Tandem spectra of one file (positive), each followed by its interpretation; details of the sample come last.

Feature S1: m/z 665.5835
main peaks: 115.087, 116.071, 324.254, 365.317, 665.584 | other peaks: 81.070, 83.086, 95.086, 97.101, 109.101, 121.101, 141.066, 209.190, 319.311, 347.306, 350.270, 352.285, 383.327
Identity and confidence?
Ion C40H77N2O5+, likely [M+H]+ of C40H76N2O5; structure open. Class: Carboxylic acids and derivatives. tR 12.5 min.
Peak formulas, by exact mass: 81.070: C6H9+; 83.086: C6H11+; 95.086: C7H11+; 97.101: C7H13+; 109.101: C8H13+; 115.087: C5H11N2O+; 116.071: C5H10NO2+; 141.066: C6H9N2O2+; 209.190: C14H25O+; 319.311: C21H39N2+; 324.254: C19H34NO3+; 347.306: C22H39N2O+; 352.285: C21H38NO3+; 365.317: C22H41N2O2+; 383.327: C22H43N2O3+; 665.584: C40H77N2O5+ precursor
Structure candidates for C40H76N2O5 [M+H]+, most likely first: 0.07 CCCCCCCCC=CCCCCCCCC(=O)OC(CCCCCCCC)CCCCCCCC(=O)NC(CCCN)C(=O)O; 0.03 CCCCCCCCC=CCCCCCCCC(=O)OC(CCCCCCCCCCCCCC)CC(=O)NC(CCCN)C(=O)O (in silico); 0.90 other

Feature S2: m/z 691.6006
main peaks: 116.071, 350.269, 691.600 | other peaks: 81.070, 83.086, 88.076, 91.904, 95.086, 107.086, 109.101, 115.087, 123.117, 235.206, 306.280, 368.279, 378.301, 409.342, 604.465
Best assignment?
Fragments with one fitting formula: 116.071 C5H10NO2+, 115.087 C5H11N2O+, 109.101 C8H13+, 95.086 C7H11+, 81.070 C6H9+. Tentative formulas, best first: C42H79N2O5+ 0.23. tR 12.5 min.

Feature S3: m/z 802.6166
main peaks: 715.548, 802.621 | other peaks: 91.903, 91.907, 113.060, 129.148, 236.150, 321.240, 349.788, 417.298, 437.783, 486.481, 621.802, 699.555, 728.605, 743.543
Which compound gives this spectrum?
Tentative composition C46H85NNaO8+. tR 12.5 min.
Peak formulas, by exact mass: 113.060: C6H9O2+; 236.150: C10H22NO5+; 743.543: C43H76NaO8+ (loss of C3H9N); 802.621: C46H85NNaO8+ precursor

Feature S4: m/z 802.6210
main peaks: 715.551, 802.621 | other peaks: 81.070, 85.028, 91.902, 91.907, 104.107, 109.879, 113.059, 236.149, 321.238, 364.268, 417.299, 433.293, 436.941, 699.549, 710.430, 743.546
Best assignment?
Tentative composition C46H85NNaO8+. tR 12.5 min.
Peak formulas, by exact mass: 81.070: C6H9+; 104.107: C5H14NO+; 113.059: C6H9O2+; 236.149: C10H22NO5+; 743.546: C43H76NaO8+ (loss of C3H9N); 802.621: C46H85NNaO8+ precursor

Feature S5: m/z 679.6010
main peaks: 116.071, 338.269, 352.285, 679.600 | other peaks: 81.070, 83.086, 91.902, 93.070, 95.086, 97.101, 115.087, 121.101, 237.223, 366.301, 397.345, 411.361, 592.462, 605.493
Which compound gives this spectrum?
Ion C41H79N2O5+, likely [M+H]+ of C41H78N2O5; structure open. Class: Carboxylic acids and derivatives. This scan alone may not settle the call. tR 12.6 min.
Peak formulas, by exact mass: 81.070: C6H9+; 83.086: C6H11+; 93.070: C7H9+; 95.086: C7H11+; 97.101: C7H13+; 115.087: C5H11N2O+; 116.071: C5H10NO2+; 121.101: C9H13+; 338.269: C20H36NO3+; 352.285: C21H38NO3+; 366.301: C22H40NO3+; 397.345: C23H45N2O3+; 411.361: C24H47N2O3+; 679.600: C41H79N2O5+ precursor
Structure candidates for C41H78N2O5 [M+H]+, most likely first: 0.08 CCCCCCCCC=CCCCCCCCC(=O)OC(CCCCCCCCCCCCCCC)CC(=O)NC(CCCN)C(=O)O (in silico); 0.08 CCCCCCCCC=CCCCCCCCC(=O)OC(CCCCCCCCC)CCCCCCCC(=O)NC(CCCN)C(=O)O; 0.84 other

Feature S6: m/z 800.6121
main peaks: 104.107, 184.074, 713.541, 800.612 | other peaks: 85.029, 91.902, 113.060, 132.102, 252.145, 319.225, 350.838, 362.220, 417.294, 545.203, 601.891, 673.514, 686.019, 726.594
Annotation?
Fragments with one fitting formula: 132.102 C6H14NO2+, 104.107 C5H14NO+. Often a marker: 104.107 (choline); isomers are possible. tR 12.6 min.

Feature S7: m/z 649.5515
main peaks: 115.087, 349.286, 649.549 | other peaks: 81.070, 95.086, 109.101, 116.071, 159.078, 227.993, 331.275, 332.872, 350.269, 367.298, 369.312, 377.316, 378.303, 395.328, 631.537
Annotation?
Ion C39H73N2O5+, likely [M+H]+ of C39H72N2O5; structure open. Class: Fatty Acyls. tR 12.6 min.
Peak formulas, by exact mass: 81.070: C6H9+; 115.087: C5H11N2O+; 116.071: C5H10NO2+; 331.275: C21H35N2O+; 349.286: C21H37N2O2+; 350.269: C21H36NO3+; 377.316: C23H41N2O2+; 395.328: C23H43N2O3+; 649.549: C39H73N2O5+ precursor
Structure candidates for C39H72N2O5 [M+H]+, most likely first: 0.30 CCCCCCC=CCCCCCCCC(=O)OC(C=CCCCCCCCC)CCCCCCC(=O)NC(CCCN)C(=O)O; 0.06 CCCCCCC=CC(CCCCCCC(=O)NC(CCCN)C(=O)O)OC(=O)CCCCCCCC=CCCCCCCCC; 0.64 other

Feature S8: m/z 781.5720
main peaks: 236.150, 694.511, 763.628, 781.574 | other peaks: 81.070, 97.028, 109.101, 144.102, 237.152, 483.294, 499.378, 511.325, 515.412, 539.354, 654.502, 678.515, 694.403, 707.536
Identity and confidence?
Fragments with one fitting formula: 144.102 C7H14NO2+, 109.101 C8H13+, 81.070 C6H9+. tR 12.6 min.

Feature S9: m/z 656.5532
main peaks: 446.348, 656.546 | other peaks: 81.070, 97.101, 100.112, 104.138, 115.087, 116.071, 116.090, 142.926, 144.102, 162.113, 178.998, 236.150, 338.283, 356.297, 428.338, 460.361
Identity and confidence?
Fragments with one fitting formula: 162.113 C7H16NO3+, 116.071 C5H10NO2+, 115.087 C5H11N2O+, 100.112 C6H14N+, 97.101 C7H13+, 81.070 C6H9+. tR 12.6 min.

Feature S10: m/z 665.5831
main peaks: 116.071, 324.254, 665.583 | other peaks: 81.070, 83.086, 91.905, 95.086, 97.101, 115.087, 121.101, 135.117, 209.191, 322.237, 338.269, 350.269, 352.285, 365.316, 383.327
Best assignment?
Ion C40H77N2O5+, likely [M+H]+ of C40H76N2O5; structure open. Class: Carboxylic acids and derivatives. This scan alone may not settle the call. tR 12.6 min.
Peak formulas, by exact mass: 81.070: C6H9+; 83.086: C6H11+; 95.086: C7H11+; 97.101: C7H13+; 115.087: C5H11N2O+; 116.071: C5H10NO2+; 121.101: C9H13+; 135.117: C10H15+; 209.191: C14H25O+; 322.237: C19H32NO3+; 324.254: C19H34NO3+; 338.269: C20H36NO3+; 350.269: C21H36NO3+; 352.285: C21H38NO3+; 365.316: C22H41N2O2+; 383.327: C22H43N2O3+; 665.583: C40H77N2O5+ precursor
Structure candidates for C40H76N2O5 [M+H]+, most likely first: 0.06 CCCCCCCCC=CCCCCCCCC(=O)OC(CCCCCCCC)CCCCCCCC(=O)NC(CCCN)C(=O)O; 0.05 CCCCCCCCCCCCCC(CC(=O)NC(CCCN)C(=O)O)OC(=O)CCCCCCCCCC1CC1CCCCCC; 0.05 CCCCCCCCC=CCCCCCCCC(=O)OC(CCCCCCCCCCCCCC)CC(=O)NC(CCCN)C(=O)O (in silico); 0.84 other

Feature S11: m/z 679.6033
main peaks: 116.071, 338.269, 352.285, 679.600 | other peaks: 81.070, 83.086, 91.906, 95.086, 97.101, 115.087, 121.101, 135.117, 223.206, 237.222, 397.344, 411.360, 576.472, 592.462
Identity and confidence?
Ion C41H79N2O5+, likely [M+H]+ of C41H78N2O5; structure open. Class: Carboxylic acids and derivatives. This scan alone may not settle the call. tR 12.6 min.
Peak formulas, by exact mass: 81.070: C6H9+; 83.086: C6H11+; 95.086: C7H11+; 97.101: C7H13+; 115.087: C5H11N2O+; 116.071: C5H10NO2+; 121.101: C9H13+; 135.117: C10H15+; 223.206: C15H27O+; 237.222: C16H29O+; 338.269: C20H36NO3+; 352.285: C21H38NO3+; 397.344: C23H45N2O3+; 411.360: C24H47N2O3+; 679.600: C41H79N2O5+ precursor
Structure candidates for C41H78N2O5 [M+H]+, most likely first: 0.07 CCCCCCCCC=CCCCCCCCC(=O)OC(CCCCCCCCCCCCCCC)CC(=O)NC(CCCN)C(=O)O (in silico); 0.07 CCCCCCCCC=CCCCCCCCC(=O)OC(CCCCCCCCC)CCCCCCCC(=O)NC(CCCN)C(=O)O; 0.86 other

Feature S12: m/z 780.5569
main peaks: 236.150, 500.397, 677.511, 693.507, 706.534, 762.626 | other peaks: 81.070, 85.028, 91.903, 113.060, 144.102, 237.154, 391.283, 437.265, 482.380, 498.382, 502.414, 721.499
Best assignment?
Fragments with one fitting formula: 113.060 C6H9O2+, 85.028 C4H5O2+. tR 12.6 min.

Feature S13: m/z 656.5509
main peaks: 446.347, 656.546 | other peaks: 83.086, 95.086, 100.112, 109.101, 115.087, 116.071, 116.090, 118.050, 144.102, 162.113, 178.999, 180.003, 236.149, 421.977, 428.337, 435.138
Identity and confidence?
Fragments with one fitting formula: 162.113 C7H16NO3+, 118.050 C4H8NO3+, 116.071 C5H10NO2+, 115.087 C5H11N2O+, 109.101 C8H13+, 100.112 C6H14N+, 95.086 C7H11+, 83.086 C6H11+. tR 12.6 min.

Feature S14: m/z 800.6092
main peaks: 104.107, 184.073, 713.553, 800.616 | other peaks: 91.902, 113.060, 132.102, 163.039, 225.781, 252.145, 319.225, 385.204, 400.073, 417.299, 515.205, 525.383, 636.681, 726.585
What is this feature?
Fragments with one fitting formula: 113.060 C6H9O2+, 104.107 C5H14NO+. Often a marker: 104.107 (choline); isomers are possible. tR 12.6 min.

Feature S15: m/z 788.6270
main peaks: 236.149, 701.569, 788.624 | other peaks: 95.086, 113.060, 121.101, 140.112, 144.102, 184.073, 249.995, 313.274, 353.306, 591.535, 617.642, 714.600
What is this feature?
Fragments with one fitting formula: 144.102 C7H14NO2+, 113.060 C6H9O2+, 95.086 C7H11+. tR 12.6 min.

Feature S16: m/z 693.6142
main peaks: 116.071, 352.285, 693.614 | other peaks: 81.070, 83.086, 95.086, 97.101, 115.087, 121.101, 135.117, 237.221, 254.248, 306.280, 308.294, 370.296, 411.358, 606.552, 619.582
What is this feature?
Ion C42H81N2O5+, likely [M+H]+ of C42H80N2O5; structure open. Class: Carboxylic acids and derivatives. This scan alone may not settle the call. tR 12.6 min.
Peak formulas, by exact mass: 81.070: C6H9+; 83.086: C6H11+; 95.086: C7H11+; 97.101: C7H13+; 115.087: C5H11N2O+; 116.071: C5H10NO2+; 121.101: C9H13+; 237.221: C16H29O+; 352.285: C21H38NO3+; 411.358: C24H47N2O3+; 693.614: C42H81N2O5+ precursor
Structure candidates for C42H80N2O5 [M+H]+, most likely first: 0.12 CCCCCCCCC=CCCCCCCCC(=O)OC(CCCCCCCCCC)CCCCCCCC(=O)NC(CCCN)C(=O)O; 0.05 CCCCCCCCC=CCCCCCCCC(=O)OC(CCCCCCCCCCCCCCCC)CC(=O)NC(CCCN)C(=O)O (in silico); 0.04 CCCCCCCCCCCCCCCC(CC(=O)NC(CCCN)C(=O)O)OC(=O)CCCCCCCCCC1CC1CCCCCC; 0.79 other

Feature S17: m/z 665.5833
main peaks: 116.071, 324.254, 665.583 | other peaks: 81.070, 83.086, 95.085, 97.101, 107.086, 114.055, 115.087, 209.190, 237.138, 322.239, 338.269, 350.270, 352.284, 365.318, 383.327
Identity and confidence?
Tentative composition C40H77N2O5+. tR 12.7 min.
Peak formulas, by exact mass: 81.070: C6H9+; 83.086: C6H11+; 95.085: C7H11+; 97.101: C7H13+; 107.086: C8H11+; 114.055: C5H8NO2+; 115.087: C5H11N2O+; 116.071: C5H10NO2+; 209.190: C14H25O+; 237.138: C16H17N2+; 322.239: C19H32NO3+; 324.254: C19H34NO3+; 338.269: C20H36NO3+; 350.270: C21H36NO3+; 352.284: C21H38NO3+; 365.318: C22H41N2O2+; 383.327: C22H43N2O3+; 665.583: C40H77N2O5+ precursor
Structure candidates for C40H76N2O5 [M+H]+, most likely first: 0.15 CCCCCCC=CCCCCCCCC(=O)OC(CCCCCCCCCC)CCCCCCCC(=O)NC(CCCN)C(=O)O; 0.08 CCCCCCCCCCCCCC(CC(=O)NC(CCCN)C(=O)O)OC(=O)CCCCCCCCCC1CC1CCCCCC; 0.06 CCCCCCCCCC=CCCCCCCCC(=O)OC(CCCCCCCC)CCCCCCC(=O)NC(CCCN)C(=O)O; 0.71 other

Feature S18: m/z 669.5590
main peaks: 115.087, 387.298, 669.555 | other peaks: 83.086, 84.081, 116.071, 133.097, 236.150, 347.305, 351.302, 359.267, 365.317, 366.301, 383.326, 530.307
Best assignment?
Fragments with one fitting formula: 133.097 C5H13N2O2+, 116.071 C5H10NO2+, 115.087 C5H11N2O+. tR 12.7 min.

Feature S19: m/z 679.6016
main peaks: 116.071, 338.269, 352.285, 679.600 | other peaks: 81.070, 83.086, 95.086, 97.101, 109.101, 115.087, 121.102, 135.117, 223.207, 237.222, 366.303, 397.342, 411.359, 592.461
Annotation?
Ion C41H79N2O5+, likely [M+H]+ of C41H78N2O5; structure open. Class: Carboxylic acids and derivatives. This scan alone may not settle the call. tR 12.7 min.
Peak formulas, by exact mass: 81.070: C6H9+; 83.086: C6H11+; 95.086: C7H11+; 97.101: C7H13+; 109.101: C8H13+; 115.087: C5H11N2O+; 116.071: C5H10NO2+; 121.102: C9H13+; 135.117: C10H15+; 223.207: C15H27O+; 237.222: C16H29O+; 338.269: C20H36NO3+; 352.285: C21H38NO3+; 397.342: C23H45N2O3+; 411.359: C24H47N2O3+; 679.600: C41H79N2O5+ precursor
Structure candidates for C41H78N2O5 [M+H]+, most likely first: 0.08 CCCCCCCCC=CCCCCCCCC(=O)OC(CCCCCCCCCCCCCCC)CC(=O)NC(CCCN)C(=O)O (in silico); 0.08 CCCCCCCCC=CCCCCCCCC(=O)OC(CCCCCCCCC)CCCCCCCC(=O)NC(CCCN)C(=O)O; 0.84 other

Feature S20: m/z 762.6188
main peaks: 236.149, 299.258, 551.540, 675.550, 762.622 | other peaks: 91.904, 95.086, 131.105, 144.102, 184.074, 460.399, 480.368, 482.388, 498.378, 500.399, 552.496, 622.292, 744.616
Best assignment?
Fragments with one fitting formula: 144.102 C7H14NO2+, 95.086 C7H11+. tR 12.7 min.

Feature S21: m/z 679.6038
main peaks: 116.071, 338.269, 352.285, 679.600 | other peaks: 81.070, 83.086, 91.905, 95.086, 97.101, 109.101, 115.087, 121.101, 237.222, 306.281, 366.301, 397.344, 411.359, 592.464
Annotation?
Fragments with one fitting formula: 121.101 C9H13+, 116.071 C5H10NO2+, 115.087 C5H11N2O+, 109.101 C8H13+, 97.101 C7H13+, 95.086 C7H11+, 83.086 C6H11+, 81.070 C6H9+. tR 12.7 min.

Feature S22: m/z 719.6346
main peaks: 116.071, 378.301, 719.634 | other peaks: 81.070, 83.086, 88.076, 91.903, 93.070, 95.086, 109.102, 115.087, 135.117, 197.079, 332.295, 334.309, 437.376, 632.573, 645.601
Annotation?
Tentative composition C44H83N2O5+. tR 12.7 min.
Peak formulas, by exact mass: 81.070: C6H9+; 83.086: C6H11+; 88.076: C4H10NO+; 93.070: C7H9+; 95.086: C7H11+; 109.102: C8H13+; 115.087: C5H11N2O+; 116.071: C5H10NO2+; 332.295: C22H38NO+; 334.309: C22H40NO+; 378.301: C23H40NO3+; 437.376: C26H49N2O3+; 632.573: C41H76O4+•; 719.634: C44H83N2O5+ precursor

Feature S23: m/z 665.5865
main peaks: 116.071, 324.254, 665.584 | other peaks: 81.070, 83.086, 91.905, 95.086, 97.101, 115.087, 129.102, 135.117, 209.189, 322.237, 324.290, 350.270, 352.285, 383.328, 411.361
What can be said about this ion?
Tentative composition C40H77N2O5+. tR 12.7 min.
Peak formulas, by exact mass: 81.070: C6H9+; 83.086: C6H11+; 95.086: C7H11+; 97.101: C7H13+; 115.087: C5H11N2O+; 116.071: C5H10NO2+; 129.102: C6H13N2O+; 135.117: C10H15+; 209.189: C14H25O+; 322.237: C19H32NO3+; 324.254: C19H34NO3+; 324.290: C20H38NO2+; 350.270: C21H36NO3+; 352.285: C21H38NO3+; 383.328: C22H43N2O3+; 411.361: C24H47N2O3+; 665.584: C40H77N2O5+ precursor
Structure candidates for C40H76N2O5 [M+H]+, most likely first: 0.15 CCCCCCC=CCCCCCCCC(=O)OC(CCCCCCCCCC)CCCCCCCC(=O)NC(CCCN)C(=O)O; 0.08 CCCCCCCCCCCCCC(CC(=O)NC(CCCN)C(=O)O)OC(=O)CCCCCCCCCC1CC1CCCCCC; 0.06 CCCCCCCCCC=CCCCCCCCC(=O)OC(CCCCCCCC)CCCCCCC(=O)NC(CCCN)C(=O)O; 0.71 other

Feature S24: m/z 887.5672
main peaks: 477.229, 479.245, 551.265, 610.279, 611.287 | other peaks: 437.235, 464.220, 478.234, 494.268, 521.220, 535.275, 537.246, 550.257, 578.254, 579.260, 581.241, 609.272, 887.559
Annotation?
Ion C55H75N4O6+, likely [M+H]+ of C55H74N4O6; structure open. Class: Tetrapyrroles and derivatives. tR 12.7 min.
Peak formulas, by exact mass: 551.265: C33H35N4O4+; 578.254: C36H36NO6+; 581.241: C33H33N4O6+; 610.279: C35H38N4O6+•; 611.287: C35H39N4O6+; 887.559: C55H75N4O6+ precursor

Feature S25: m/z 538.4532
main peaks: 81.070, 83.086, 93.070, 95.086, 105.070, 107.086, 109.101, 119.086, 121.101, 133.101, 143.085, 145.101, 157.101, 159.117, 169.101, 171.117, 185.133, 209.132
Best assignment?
Fragments with one fitting formula: 171.117 C13H15+, 169.101 C13H13+, 159.117 C12H15+, 157.101 C12H13+, 145.101 C11H13+, 143.085 C11H11+, 133.101 C10H13+, 121.101 C9H13+, 119.086 C9H11+, 109.101 C8H13+, 107.086 C8H11+, 105.070 C8H9+, 95.086 C7H11+, 93.070 C7H9+, 83.086 C6H11+, 81.070 C6H9+. tR 12.7 min.

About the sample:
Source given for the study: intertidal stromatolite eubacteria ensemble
MS platform: Q Exactive
Study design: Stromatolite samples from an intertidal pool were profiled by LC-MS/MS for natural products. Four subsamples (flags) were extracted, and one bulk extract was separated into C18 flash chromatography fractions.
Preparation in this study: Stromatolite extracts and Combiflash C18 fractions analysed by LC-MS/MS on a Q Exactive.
Flag: 3
Setting: intertidal pool
Material: stromatolite
Title: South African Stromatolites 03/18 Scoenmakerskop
